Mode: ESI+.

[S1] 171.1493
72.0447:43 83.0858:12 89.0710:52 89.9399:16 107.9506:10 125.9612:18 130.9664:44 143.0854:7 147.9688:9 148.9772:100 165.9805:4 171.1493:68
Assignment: Ion formula probably C9H19N2O+. Some main peaks are unassigned, so the spectrum may be mixed. Observed at 0.6 min.

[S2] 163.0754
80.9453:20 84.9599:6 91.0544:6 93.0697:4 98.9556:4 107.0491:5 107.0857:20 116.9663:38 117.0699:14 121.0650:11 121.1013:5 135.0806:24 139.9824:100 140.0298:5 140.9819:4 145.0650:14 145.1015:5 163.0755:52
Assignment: Ion formula probably C10H11O2+. This spectrum alone may not be enough to confirm it. Observed at 0.7 min.

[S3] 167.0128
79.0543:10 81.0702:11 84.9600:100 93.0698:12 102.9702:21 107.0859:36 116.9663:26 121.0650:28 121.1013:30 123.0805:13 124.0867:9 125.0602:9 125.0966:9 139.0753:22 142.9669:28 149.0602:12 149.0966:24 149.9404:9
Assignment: Likely inorganic or metal-containing ion. This scan alone may not settle the call. Estimated probability 0.75. Observed at 0.7 min.

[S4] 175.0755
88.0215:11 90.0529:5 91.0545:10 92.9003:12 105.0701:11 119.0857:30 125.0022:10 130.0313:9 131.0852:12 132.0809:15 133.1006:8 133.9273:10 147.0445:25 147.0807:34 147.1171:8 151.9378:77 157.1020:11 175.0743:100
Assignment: Ion formula probably C11H11O2+. Observed at 0.7 min.

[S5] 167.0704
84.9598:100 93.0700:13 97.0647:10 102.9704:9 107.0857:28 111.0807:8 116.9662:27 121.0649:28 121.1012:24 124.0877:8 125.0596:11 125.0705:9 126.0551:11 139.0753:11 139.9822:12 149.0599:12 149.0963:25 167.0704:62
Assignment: The ion is C9H11O3+. Observed at 0.7 min.

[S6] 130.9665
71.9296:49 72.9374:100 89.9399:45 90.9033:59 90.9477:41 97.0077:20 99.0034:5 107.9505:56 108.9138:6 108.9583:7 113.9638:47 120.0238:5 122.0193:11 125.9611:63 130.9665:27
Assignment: Likely iron adduct ion: FeC2H5NO2+. Estimated probability 0.97. Observed at 0.8 min.

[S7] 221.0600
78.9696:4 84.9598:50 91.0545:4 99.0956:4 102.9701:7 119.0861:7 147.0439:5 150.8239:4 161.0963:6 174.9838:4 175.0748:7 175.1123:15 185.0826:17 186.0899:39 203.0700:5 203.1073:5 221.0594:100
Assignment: Ion formula probably C10H10ClN4+. This scan alone may not settle the call. Observed at 0.9 min.

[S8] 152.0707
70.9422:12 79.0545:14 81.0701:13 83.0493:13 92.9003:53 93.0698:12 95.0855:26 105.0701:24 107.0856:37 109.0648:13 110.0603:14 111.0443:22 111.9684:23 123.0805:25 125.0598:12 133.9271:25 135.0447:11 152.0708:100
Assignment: The ion is C8H10NO2+. Observed at 0.9 min.

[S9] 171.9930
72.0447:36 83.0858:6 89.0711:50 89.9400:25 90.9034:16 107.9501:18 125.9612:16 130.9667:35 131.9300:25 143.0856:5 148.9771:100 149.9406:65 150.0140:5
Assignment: Likely inorganic or metal-containing ion. This scan alone may not settle the call. Estimated probability 0.78. Observed at 1.0 min.

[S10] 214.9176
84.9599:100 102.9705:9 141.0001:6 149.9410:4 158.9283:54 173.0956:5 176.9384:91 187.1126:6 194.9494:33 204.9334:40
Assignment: Likely inorganic or metal-containing ion. Estimated probability 0.80. Observed at 1.0 min.

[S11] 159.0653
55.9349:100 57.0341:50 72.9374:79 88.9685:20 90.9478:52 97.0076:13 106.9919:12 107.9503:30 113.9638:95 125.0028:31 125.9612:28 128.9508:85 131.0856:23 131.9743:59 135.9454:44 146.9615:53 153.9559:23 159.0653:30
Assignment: Ion formula probably C7H11O4+. This scan alone may not settle the call. Some main peaks are unassigned, so the spectrum may be mixed. Observed at 1.0 min.

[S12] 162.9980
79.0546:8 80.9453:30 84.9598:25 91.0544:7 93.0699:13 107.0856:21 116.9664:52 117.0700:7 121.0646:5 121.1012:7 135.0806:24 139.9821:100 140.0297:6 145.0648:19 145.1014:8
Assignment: Likely inorganic or metal-containing ion. Estimated probability 0.80. Observed at 1.1 min.

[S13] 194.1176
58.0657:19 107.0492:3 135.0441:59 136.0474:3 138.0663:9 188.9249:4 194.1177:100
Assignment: [M]+ of C11H16NO2; best candidate, uncertain: (4-carboxyphenyl)methyl-trimethylazanium, C[N+](C)(C)Cc1ccc(C(=O)O)cc1. Estimated probability 0.56. Observed at 1.1 min.
Ranked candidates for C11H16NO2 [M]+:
  56% (4-carboxyphenyl)methyl-trimethylazanium, C[N+](C)(C)Cc1ccc(C(=O)O)cc1
  6% (3-carboxyphenyl)methyl-trimethylazanium, C[N+](C)(C)Cc1cccc(C(=O)O)c1
  38% something else
Peaks:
  58.0657 C3H8N+
  107.0492 C7H7O+ (loss of C4H9NO)
  135.0441 C8H7O2+ (loss of C3H9N)
  194.1177 C11H16NO2+ (precursor)

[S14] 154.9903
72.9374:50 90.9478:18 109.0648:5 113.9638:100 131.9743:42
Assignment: Likely inorganic or metal-containing ion. Estimated probability 0.80. Observed at 1.1 min.

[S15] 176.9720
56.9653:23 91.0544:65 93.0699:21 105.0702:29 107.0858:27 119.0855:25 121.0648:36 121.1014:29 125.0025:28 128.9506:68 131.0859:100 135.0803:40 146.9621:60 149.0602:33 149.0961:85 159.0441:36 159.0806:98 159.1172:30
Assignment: Precursor loses CH2O to 146.9621. No formula scored well. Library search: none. Observed at 1.1 min.

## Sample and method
Acquired on: Q Exactive
Preparation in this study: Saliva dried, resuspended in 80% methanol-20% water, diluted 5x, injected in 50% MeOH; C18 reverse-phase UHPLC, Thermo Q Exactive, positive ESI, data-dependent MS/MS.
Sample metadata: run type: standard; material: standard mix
Dataset: SEED - Saliva Dataset
